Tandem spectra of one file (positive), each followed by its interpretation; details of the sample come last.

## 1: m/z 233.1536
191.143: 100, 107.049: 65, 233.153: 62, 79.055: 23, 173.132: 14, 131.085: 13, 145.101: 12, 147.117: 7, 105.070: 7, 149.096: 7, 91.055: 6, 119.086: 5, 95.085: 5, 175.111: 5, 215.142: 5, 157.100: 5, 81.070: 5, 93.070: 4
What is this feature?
Fragments with one fitting formula: 173.132 C13H17+, 147.117 C11H15+, 145.101 C11H13+, 131.085 C10H11+, 119.086 C9H11+, 107.049 C7H7O+, 105.070 C8H9+, 95.085 C7H11+, 91.055 C7H7+, 79.055 C6H7+. Formula: undetermined. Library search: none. RT 2.9 min.

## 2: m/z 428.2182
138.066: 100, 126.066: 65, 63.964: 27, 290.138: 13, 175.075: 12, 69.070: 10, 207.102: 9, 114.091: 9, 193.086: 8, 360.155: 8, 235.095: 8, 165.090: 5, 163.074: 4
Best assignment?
Fragments with one fitting formula: 138.066 C6H8N3O+, 126.066 C5H8N3O+, 114.091 C6H12NO+, 69.070 C5H9+. Formula: undetermined. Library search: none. RT 3.0 min.

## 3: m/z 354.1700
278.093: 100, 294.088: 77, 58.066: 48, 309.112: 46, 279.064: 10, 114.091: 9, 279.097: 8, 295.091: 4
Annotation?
Fragments with one fitting formula: 114.091 C6H12NO+, 58.066 C3H8N+. Formula: undetermined. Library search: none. RT 3.2 min.

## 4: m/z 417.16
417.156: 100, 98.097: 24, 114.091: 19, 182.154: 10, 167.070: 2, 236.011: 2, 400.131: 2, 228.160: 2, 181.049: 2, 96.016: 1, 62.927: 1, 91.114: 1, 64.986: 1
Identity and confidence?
Fragments with one fitting formula: 114.091 C6H12NO+, 98.097 C6H12N+. Formula: undetermined. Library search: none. RT 3.2 min.

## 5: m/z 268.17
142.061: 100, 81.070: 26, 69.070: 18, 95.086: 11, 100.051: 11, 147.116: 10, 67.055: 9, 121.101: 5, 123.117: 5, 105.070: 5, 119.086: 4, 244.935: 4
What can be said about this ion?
Fragments with one fitting formula: 95.086 C7H11+, 81.070 C6H9+, 69.070 C5H9+, 67.055 C5H7+. Formula: undetermined. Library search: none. RT 3.2 min.

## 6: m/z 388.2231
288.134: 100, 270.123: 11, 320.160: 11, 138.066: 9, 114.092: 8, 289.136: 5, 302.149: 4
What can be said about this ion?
Fragments with one fitting formula: 138.066 C6H8N3O+, 114.092 C6H12NO+. Formula: undetermined. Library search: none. RT 3.2 min.

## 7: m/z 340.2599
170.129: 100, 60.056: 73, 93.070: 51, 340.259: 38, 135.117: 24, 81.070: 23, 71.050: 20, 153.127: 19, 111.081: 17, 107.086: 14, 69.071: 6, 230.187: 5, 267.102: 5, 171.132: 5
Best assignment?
Fragments with one fitting formula: 170.129 C8H16N3O+, 153.127 C10H17O+, 111.081 C7H11O+, 107.086 C8H11+, 93.070 C7H9+, 81.070 C6H9+, 71.050 C4H7O+. Formula: undetermined. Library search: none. RT 3.7 min.

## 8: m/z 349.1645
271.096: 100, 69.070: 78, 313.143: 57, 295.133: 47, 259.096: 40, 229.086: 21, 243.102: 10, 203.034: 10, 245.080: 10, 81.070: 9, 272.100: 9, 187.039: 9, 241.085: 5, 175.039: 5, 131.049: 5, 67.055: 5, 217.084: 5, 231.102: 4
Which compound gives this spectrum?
Fragments with one fitting formula: 81.070 C6H9+, 69.070 C5H9+. Formula: undetermined. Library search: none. RT 3.8 min.

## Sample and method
Organism: Euphorbiaceae
Mass spectrometer: Q-Exactive Plus
Study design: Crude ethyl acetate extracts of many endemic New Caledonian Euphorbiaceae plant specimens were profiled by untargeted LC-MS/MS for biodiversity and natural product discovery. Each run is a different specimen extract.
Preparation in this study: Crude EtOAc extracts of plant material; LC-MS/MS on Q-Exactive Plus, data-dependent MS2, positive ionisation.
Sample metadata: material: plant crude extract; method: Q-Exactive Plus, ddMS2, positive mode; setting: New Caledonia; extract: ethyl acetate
Title: New Caledonian Euphorbiaceae part2
